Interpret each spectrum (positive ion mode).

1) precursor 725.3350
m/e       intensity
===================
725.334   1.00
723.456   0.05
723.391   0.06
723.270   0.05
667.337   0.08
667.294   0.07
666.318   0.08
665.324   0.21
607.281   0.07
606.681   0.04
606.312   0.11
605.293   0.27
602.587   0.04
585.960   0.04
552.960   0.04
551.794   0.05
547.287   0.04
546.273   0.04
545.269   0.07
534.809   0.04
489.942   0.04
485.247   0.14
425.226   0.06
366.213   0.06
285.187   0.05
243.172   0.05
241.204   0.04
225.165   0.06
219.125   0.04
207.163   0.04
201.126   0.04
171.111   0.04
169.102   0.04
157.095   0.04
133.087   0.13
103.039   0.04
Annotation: Tentative composition C36H53O15+. A better scan would help confirm this. It comes off at 336 s.

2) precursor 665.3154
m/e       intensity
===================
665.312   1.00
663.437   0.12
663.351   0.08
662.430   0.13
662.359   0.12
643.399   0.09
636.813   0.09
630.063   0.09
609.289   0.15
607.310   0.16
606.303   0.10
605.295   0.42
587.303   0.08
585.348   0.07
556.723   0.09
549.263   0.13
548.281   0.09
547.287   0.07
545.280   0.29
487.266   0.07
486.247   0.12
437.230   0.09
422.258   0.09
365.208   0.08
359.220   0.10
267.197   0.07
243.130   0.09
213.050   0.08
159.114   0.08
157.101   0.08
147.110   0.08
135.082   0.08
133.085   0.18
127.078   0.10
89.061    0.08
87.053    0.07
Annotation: Tentative composition C32H50NaO13+. A better scan would help confirm this. It comes off at 336 s.

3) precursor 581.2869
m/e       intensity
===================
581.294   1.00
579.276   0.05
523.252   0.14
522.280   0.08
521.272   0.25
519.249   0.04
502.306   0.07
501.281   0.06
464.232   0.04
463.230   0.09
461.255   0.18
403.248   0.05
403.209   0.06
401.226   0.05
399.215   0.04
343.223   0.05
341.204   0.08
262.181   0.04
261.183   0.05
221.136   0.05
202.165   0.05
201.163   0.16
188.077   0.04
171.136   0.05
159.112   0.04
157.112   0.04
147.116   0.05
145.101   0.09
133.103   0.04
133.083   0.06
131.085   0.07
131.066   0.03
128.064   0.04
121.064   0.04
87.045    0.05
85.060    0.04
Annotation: Low-mass fragments fit 147.116 C11H15+, 145.101 C11H13+, 131.085 C10H11+. No formula scored well. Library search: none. It comes off at 336 s.

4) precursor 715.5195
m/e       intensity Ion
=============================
715.515   0.17      precursor
713.323   0.07
712.440   0.05
712.393   0.04
657.314   0.05
524.393   0.05
465.344   0.06      C24H49O8+
425.311   0.06      C21H45O8+
408.308   0.05
407.300   0.14      C21H43O7+
405.177   0.08
371.163   0.12
358.204   0.05
357.201   0.07
349.261   0.17
297.185   0.07      C20H25O2+
291.217   0.23      C15H31O5+
279.162   0.05
269.213   0.05
254.142   0.05
234.177   0.08
233.174   0.49      C12H25O4+
231.160   0.06      C12H23O4+
219.119   0.05
209.138   0.05      C9H21O5+
176.135   0.05
175.133   0.78      C9H19O3+
175.095   0.08
171.137   0.04      C10H19O2+
169.105   0.05
135.102   0.07      C6H15O3+
133.087   0.13
118.093   0.09
117.090   1.00      C6H13O2+
115.076   0.09
89.059    0.07      C4H9O2+
Annotation: Tentatively PPG (12), CC(O)COC(C)COC(C)COC(C)COC(C)COC(C)COC(C)COC(C)COC(C)COC(C)COC(C)COC(C)CO (C36H74O13, [M+H]+). Class: Organooxygen compounds. Estimated probability 0.70. It comes off at 337 s.
Chance of each structure for C36H74O13 [M+H]+: PPG (12), CC(O)COC(C)COC(C)COC(C)COC(C)COC(C)COC(C)COC(C)COC(C)COC(C)COC(C)COC(C)CO 70%; other 30%

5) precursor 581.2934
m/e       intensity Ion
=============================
581.292   1.00      precursor
579.356   0.04
579.275   0.06
578.313   0.05
573.351   0.05
525.297   0.03
524.248   0.03
523.250   0.13      C27H39O10+
522.276   0.09
521.273   0.18      C28H41O9+
501.282   0.05      C29H41O7+
463.268   0.06      C26H39O7+
463.234   0.08      C25H35O8+
462.261   0.04
461.255   0.17      C26H37O7+
459.231   0.03
441.285   0.03      C24H41O7+
441.246   0.05      C23H37O8+
404.214   0.04
403.208   0.05      C23H31O6+
401.227   0.06
363.164   0.04      C16H27O9+
345.195   0.03
343.192   0.04      C21H27O4+
341.212   0.08      C22H29O3+
259.203   0.04      C18H27O+
228.205   0.04
227.201   0.03      C14H27O2+
202.165   0.03
201.165   0.14
177.126   0.04      C12H17O+
161.130   0.03
159.116   0.03      C12H15+
131.085   0.04      C10H11+
121.101   0.07      C9H13+
79.055    0.03      C6H7+
Annotation: Tentative composition C30H45O11+. A better scan would help confirm this. Estimated probability 0.77. It comes off at 337 s.

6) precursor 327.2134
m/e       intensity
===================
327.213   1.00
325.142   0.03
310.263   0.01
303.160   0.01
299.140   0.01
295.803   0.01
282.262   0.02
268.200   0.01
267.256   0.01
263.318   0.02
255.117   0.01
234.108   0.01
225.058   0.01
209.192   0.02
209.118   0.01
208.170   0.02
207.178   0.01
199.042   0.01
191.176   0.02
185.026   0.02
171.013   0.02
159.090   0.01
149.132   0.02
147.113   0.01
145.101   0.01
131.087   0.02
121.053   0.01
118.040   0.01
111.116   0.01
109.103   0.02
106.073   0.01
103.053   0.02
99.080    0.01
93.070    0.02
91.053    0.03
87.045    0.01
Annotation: Composition C16H32NaO5+; not identified further. Another ion of the same compound would help confirm this. It comes off at 338 s.

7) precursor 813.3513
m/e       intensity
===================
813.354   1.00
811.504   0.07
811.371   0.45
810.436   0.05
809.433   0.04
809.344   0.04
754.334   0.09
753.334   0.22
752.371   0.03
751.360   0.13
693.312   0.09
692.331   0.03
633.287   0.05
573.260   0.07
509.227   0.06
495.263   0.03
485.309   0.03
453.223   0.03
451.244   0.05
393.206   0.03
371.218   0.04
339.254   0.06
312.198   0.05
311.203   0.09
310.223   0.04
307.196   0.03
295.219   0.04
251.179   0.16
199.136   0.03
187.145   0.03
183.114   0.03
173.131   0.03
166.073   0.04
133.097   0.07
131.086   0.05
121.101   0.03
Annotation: Tentative composition C37H58NaO18+. It comes off at 338 s.

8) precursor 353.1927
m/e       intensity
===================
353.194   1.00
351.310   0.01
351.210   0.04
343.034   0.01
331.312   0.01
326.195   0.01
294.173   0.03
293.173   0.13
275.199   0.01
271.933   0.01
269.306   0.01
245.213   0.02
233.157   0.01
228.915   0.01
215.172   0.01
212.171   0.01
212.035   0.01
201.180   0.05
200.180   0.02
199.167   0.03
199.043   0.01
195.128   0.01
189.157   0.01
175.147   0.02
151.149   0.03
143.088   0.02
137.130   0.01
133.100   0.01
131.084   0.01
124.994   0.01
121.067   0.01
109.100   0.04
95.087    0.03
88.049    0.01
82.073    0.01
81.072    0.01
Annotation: Tentative composition C17H30NaO6+. It comes off at 339 s.

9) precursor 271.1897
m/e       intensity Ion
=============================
271.188   0.06      precursor
218.974   0.01
212.234   0.02
211.171   0.06
192.189   0.02
175.149   0.02
170.170   0.03
169.161   0.07
153.008   0.02
152.153   0.05
151.147   0.84      C11H19+
137.128   0.03
129.051   0.03
125.094   0.02
123.119   0.02
112.121   0.03
110.103   0.07
109.101   0.24      C8H13+
107.086   0.02
99.082    0.02
96.090    0.12
95.086    1.00
83.085    0.03
81.070    0.16      C6H9+
Annotation: Likely formula C15H26O4 ([M+H]+, ion C15H27O4+). A better scan would help confirm this. Estimated probability 0.84. It comes off at 339 s.

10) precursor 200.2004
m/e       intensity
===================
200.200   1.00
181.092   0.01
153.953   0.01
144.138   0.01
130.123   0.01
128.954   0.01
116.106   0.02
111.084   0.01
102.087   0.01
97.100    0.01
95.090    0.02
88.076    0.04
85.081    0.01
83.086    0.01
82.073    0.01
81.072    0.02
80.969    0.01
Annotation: Likely formula C12H25NO ([M+H]+, ion C12H26NO+). It comes off at 340 s.

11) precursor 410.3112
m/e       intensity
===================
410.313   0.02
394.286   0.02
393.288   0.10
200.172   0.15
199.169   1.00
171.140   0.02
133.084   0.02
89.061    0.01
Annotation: Ranked ion formulas (unconfirmed): C20H44NO7+ (45% of fragment height). The first would be C20H40O7 as [M+NH4]+. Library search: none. It comes off at 340 s.

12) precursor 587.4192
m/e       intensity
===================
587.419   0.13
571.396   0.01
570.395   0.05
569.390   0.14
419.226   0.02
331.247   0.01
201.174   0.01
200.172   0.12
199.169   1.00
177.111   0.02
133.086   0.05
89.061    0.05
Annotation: Ranked ion formulas (unconfirmed): C33H55N4O5+ (57% of fragment height). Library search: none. It comes off at 340 s.

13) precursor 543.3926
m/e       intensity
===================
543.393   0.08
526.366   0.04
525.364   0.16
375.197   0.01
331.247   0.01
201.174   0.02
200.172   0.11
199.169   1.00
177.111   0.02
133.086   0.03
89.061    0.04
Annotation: Ranked ion formulas (unconfirmed): C31H51N4O4+ (58% of fragment height). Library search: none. It comes off at 341 s.

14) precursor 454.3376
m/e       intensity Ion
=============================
454.341   0.09      precursor
438.315   0.03
437.310   0.16      C22H45O8+
200.174   0.15
199.169   1.00      C12H23O2+ (piece *CCOC(=O)CCCCCCCCC)
177.113   0.01
133.087   0.02
89.060    0.01
Annotation: [M+NH4]+ of C22H44O8, probably CCCCCCCCCC(=O)OCCOCCOCCOCCOCCOCCO. Class: Fatty Acyls. Estimated probability 0.77. It comes off at 341 s.
Chance of each structure for C22H44O8 [M+NH4]+: CCCCCCCCCC(=O)OCCOCCOCCOCCOCCOCCO 77%; other 23%

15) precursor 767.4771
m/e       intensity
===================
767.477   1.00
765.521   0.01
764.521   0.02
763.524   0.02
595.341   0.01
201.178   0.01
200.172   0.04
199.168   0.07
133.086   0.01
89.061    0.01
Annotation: Tentatively CCCCCCCCCC(=O)OCCOCCOCCOCCOCCOCCOCCOCCOCCOCCOCCOCCOCCO (C36H72O15, [M+Na]+). It comes off at 342 s.

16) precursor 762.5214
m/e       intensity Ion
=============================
762.522   0.60      precursor
746.499   0.03
745.497   0.06      C36H73O15+
701.482   0.02
309.191   0.01
200.172   0.12
199.169   1.00      C12H23O2+ (piece *CCOC(=O)CCCCCCCCC)
177.111   0.03
133.087   0.06
89.061    0.07
Annotation: [M+NH4]+ of C36H72O15, probably CCCCCCCCCC(=O)OCCOCCOCCOCCOCCOCCOCCOCCOCCOCCOCCOCCOCCO. Class: Fatty Acyls. Estimated probability 0.73. It comes off at 342 s.
Chance of each structure for C36H72O15 [M+NH4]+: CCCCCCCCCC(=O)OCCOCCOCCOCCOCCOCCOCCOCCOCCOCCOCCOCCOCCO 73%; other 27%

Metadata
Species: Homo sapiens
Acquired on: maXis
Study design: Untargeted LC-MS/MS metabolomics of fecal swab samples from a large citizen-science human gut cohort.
Clinical group: healthy
Material: feces
Extract: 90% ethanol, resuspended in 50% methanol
Study: AmericanGut3K dataset
